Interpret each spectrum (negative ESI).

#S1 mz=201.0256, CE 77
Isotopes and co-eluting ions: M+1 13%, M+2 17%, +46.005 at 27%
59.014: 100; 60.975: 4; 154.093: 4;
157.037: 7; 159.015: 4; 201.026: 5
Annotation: Tentative formulas, best first: C5H13O4S2- (score 0.22, explains 64%). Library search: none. It comes off at 823 s.

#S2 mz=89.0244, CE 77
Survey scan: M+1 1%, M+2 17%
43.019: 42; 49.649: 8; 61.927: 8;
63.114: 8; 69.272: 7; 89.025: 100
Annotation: Neutral losses: CH2O2 to 43.019. Ion formula C3H5O3-; adduct and structure open. A better scan would help confirm this. It comes off at 827 s.

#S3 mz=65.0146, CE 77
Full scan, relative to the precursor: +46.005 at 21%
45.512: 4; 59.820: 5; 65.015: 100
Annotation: Tentative composition C3HN2-. A better scan would help confirm this. It comes off at 822 s.

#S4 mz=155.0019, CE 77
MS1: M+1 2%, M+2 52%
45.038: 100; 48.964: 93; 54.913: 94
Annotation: Tentative composition C3H7O5S-. A better scan would help confirm this. It comes off at 826 s.

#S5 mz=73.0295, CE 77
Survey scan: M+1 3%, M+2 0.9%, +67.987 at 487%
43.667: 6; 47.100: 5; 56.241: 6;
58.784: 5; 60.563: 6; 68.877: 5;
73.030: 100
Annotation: Ion formula C3H5O2-; adduct and structure open. A better scan would help confirm this. It comes off at 824 s.

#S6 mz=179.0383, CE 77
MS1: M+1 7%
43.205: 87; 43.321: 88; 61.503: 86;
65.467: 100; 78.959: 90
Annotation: Tentative composition C6H11O4S-. A better scan would help confirm this. Much of the strong signal is not assigned to this ion. It comes off at 824 s.

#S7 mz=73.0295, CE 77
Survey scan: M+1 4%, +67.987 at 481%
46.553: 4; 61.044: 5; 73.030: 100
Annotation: Ion formula C3H5O2-; adduct and structure open. A better scan would help confirm this. It comes off at 828 s.

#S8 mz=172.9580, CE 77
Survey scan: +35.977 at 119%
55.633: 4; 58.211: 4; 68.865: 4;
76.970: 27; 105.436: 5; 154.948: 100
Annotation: Neutral losses: H2O to 154.948. Tentative composition C2H5O5S2-. A better scan would help confirm this. It comes off at 823 s.

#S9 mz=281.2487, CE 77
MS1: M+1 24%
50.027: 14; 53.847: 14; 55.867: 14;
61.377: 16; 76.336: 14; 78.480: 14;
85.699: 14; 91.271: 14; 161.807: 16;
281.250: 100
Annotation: Ion formula C18H33O2-; adduct and structure open. A better scan would help confirm this. Much of the strong signal is not assigned to this ion. It comes off at 822 s.

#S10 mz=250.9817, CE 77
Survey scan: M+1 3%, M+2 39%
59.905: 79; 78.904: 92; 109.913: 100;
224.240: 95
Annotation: Likely inorganic or metal-containing ion. It comes off at 822 s.

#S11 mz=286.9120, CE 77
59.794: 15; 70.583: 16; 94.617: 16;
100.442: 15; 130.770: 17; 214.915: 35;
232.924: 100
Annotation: Likely inorganic or metal-containing ion. A better scan would help confirm this. It comes off at 825 s.

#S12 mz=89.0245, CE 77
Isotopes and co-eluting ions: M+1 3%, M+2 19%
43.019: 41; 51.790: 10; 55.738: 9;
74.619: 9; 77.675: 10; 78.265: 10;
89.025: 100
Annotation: Neutral losses: CH2O2 to 43.019. Ion formula C3H5O3-; adduct and structure open. A better scan would help confirm this. It comes off at 823 s.

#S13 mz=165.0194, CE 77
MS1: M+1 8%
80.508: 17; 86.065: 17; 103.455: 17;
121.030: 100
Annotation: Neutral losses: CO2 to 121.030. Ion C8H5O4-, likely [M-H]- of C8H6O4; structure open. A better scan would help confirm this. It comes off at 827 s.

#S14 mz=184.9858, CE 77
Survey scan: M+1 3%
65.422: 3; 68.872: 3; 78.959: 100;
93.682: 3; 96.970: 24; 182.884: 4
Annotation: Ion C3H6O7P-, likely [M-H]- of C3H7O7P; structure open. It comes off at 823 s.
Possible structures for C3H7O7P [M-H]- (probability): 3-phosphoglyceric acid, O=C(O)C(O)COP(=O)(O)O, p=48%; 2-phosphoglyceric acid, O=C(O)C(CO)OP(=O)(O)O, p=19%; (1,1-dihydroxy-2-oxopropyl) dihydrogen phosphate, CC(=O)C(O)(O)OP(=O)(O)O, p=3%; none of these, p=30%

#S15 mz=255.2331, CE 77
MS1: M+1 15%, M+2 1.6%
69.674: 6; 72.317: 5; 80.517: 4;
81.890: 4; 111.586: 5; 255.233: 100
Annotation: Tentative composition C16H31O2-. A better scan would help confirm this. It comes off at 826 s.

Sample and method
Organism or sample type: Escherichia coli
MS platform: Thermo Orbitrap Exploris 240
Preparation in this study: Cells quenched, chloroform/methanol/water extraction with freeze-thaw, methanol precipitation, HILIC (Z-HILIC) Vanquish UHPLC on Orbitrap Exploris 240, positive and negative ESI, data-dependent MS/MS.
Strain: clinical isolate
Treatment: untreated growth control
Time: 4 h
Material: bacterial cell pellet
Data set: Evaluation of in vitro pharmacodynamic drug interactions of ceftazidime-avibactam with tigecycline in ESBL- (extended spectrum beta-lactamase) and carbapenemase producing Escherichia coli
